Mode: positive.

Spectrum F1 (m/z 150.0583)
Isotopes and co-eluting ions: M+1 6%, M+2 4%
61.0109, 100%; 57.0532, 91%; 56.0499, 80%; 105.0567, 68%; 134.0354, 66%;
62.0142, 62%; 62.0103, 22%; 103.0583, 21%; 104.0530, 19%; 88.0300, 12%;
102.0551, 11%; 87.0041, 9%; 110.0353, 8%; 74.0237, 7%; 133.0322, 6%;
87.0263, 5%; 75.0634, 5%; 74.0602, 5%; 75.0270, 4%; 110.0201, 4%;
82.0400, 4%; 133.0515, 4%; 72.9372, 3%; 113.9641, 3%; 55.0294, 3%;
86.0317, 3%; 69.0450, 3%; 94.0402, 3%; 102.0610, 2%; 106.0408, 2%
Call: Likely Methionine, CSCCC(N)C(=O)O (C5H11NO2S, [M+H]+). Retention time: 9.1 min. Energy setting: 53.

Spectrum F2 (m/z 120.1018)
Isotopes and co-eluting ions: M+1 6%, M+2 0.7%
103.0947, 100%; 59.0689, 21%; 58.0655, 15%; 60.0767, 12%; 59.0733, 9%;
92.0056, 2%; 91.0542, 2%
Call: Best ion formula, uncertain: C5H14NO2+. Much of the strong signal is not assigned to this ion. Retention time: 9.2 min. Energy setting: 53.

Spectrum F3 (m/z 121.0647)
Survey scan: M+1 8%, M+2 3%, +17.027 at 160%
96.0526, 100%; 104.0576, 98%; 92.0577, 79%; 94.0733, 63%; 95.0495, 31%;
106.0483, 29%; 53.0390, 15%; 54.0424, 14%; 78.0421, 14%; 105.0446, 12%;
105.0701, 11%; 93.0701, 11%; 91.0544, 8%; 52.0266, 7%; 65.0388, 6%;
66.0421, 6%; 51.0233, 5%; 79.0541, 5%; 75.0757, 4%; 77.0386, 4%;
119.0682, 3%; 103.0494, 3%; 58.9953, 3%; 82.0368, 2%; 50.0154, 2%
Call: The ion is C8H9O+. Much of the strong signal is not assigned to this ion. Retention time: 8.6 min. Energy setting: 53.

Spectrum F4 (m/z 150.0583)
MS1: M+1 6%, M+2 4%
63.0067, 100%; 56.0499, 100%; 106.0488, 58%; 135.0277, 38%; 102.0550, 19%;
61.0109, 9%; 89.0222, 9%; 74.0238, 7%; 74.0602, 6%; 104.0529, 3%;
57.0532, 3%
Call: The ion is C5H12NO2S+. Much of the strong signal is not assigned to this ion. Retention time: 9.1 min. Energy setting: 53.

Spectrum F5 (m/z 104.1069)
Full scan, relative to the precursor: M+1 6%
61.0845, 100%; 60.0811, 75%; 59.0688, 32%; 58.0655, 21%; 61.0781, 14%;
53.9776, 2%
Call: The ion is C5H14NO+. May be an in-source fragment. Much of the strong signal is not assigned to this ion. Retention time: 9.1 min. Energy setting: 53.

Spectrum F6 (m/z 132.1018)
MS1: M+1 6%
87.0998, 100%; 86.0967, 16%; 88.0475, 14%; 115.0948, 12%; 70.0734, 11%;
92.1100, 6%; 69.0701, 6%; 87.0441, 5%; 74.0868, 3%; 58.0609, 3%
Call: The ion is C6H14NO2+. May be an in-source fragment. Much of the strong signal is not assigned to this ion. Retention time: 8.9 min. Energy setting: 53.

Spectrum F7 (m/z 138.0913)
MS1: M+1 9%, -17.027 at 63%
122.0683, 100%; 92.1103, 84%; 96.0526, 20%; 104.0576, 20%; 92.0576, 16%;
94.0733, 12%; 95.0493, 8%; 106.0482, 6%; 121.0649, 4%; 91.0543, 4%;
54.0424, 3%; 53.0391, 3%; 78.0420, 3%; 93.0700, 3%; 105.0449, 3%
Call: Best ion formula, uncertain: C8H12NO+. Much of the strong signal is not assigned to this ion. Retention time: 8.6 min. Energy setting: 53.

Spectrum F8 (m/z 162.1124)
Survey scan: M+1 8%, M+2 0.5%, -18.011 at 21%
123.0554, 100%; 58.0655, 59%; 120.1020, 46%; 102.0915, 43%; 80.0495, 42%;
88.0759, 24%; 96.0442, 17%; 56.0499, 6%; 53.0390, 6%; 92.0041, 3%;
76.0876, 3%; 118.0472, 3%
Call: Best ion formula, uncertain: C7H16NO3+. Retention time: 9.5 min. Energy setting: 53.
Fragment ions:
  53.0390 C4H5+
  56.0499 C3H6N+
  58.0655 C3H8N+
  80.0495 C5H6N+ loss of C2H10O3
  88.0759 C4H10NO+ loss of C3H6O2
  96.0442 C5H6NO+ loss of C2H10O2
  102.0915 C5H12NO+ loss of C2H4O2
  120.1020 C5H14NO2+ loss of C2H2O

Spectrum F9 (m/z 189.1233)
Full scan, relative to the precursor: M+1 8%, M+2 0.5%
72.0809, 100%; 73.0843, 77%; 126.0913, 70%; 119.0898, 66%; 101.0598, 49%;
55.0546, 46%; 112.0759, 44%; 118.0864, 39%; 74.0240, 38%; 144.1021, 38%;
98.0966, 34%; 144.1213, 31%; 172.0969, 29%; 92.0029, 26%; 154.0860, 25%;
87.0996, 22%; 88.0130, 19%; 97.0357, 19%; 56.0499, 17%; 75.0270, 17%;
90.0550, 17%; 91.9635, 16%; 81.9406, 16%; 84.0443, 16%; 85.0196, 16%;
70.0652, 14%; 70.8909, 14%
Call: Likely formula C8H16N2O3 ([M+H]+, ion C8H17N2O3+). Retention time: 9.5 min. Energy setting: 53.
Fragment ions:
  55.0546 C4H7+
  56.0499 C3H6N+
  70.0652 C4H8N+
  72.0809 C4H10N+
  74.0240 C2H4NO2+
  84.0443 C4H6NO+
  90.0550 C3H8NO2+ loss of C5H9NO
  98.0966 C6H12N+ loss of C2H5NO3
  101.0598 C5H9O2+ loss of C3H8N2O
  112.0759 C6H10NO+ loss of C2H7NO2
  118.0864 C5H12NO2+ loss of C3H5NO
  126.0913 C7H12NO+ loss of CH5NO2
  144.1021 C7H14NO2+ loss of CH3NO
  154.0860 C8H12NO2+ loss of H2O + NH3
  172.0969 C8H14NO3+ loss of NH3

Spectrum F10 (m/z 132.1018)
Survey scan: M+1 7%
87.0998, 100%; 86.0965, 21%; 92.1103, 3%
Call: Likely formula C6H13NO2 ([M+H]+, ion C6H14NO2+). Much of the strong signal is not assigned to this ion. Retention time: 8.5 min. Energy setting: 53.

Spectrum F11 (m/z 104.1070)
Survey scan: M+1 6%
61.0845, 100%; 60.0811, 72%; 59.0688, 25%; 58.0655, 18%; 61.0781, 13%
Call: Best structure, with high confidence: Choline, C[N+](C)(C)CCO (C5H14NO, [M]+). Much of the strong signal is not assigned to this ion. Retention time: 8.7 min. Energy setting: 53.

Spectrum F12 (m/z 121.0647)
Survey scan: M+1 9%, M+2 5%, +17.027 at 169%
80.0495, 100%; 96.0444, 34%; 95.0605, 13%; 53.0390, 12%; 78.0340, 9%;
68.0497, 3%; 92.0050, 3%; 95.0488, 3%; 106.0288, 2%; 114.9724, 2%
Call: The ion is C8H9O+. This ion alone may not settle the call. Much of the strong signal is not assigned to this ion. Retention time: 8.7 min. Energy setting: 53.

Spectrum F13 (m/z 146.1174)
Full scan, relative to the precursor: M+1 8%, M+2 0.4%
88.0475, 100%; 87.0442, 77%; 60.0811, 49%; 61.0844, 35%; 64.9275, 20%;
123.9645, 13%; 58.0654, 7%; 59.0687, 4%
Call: The ion is C7H16NO2+. Much of the strong signal is not assigned to this ion. Retention time: 8.7 min. Energy setting: 53.

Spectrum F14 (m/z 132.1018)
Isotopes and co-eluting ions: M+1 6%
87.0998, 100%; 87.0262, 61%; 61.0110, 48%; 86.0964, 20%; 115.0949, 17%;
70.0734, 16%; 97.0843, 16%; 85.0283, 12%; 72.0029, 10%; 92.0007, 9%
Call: Likely formula C6H13NO2 ([M+H]+, ion C6H14NO2+). Much of the strong signal is not assigned to this ion. Retention time: 9.3 min. Energy setting: 53.

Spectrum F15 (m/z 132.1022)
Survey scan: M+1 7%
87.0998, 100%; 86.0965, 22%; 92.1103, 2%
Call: Likely formula C6H13NO2 ([M+H]+, ion C6H14NO2+). Much of the strong signal is not assigned to this ion. Retention time: 8.5 min. Energy setting: 53.

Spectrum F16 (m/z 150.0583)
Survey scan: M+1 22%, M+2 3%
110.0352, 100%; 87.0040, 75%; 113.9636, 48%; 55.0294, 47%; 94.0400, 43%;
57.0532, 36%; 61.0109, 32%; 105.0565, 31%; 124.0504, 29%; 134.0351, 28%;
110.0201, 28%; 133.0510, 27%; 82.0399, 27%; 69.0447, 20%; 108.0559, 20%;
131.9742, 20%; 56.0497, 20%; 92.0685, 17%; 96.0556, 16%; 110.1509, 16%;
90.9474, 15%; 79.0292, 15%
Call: Small ions: 56.0497 C3H6N+. Retention time: 9.5 min. Energy setting: 53.

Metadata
Sample origin: Mus musculus
MS platform: Thermo Q Exactive Orbitrap
Material: duodenum intestinal content
Dose: 3 µg per mouse
Treatment: intracerebroventricular leptin
Time: 4 h after injection
Sample metadata: sample source: Intestinal content; treatment group: Leptin
Project: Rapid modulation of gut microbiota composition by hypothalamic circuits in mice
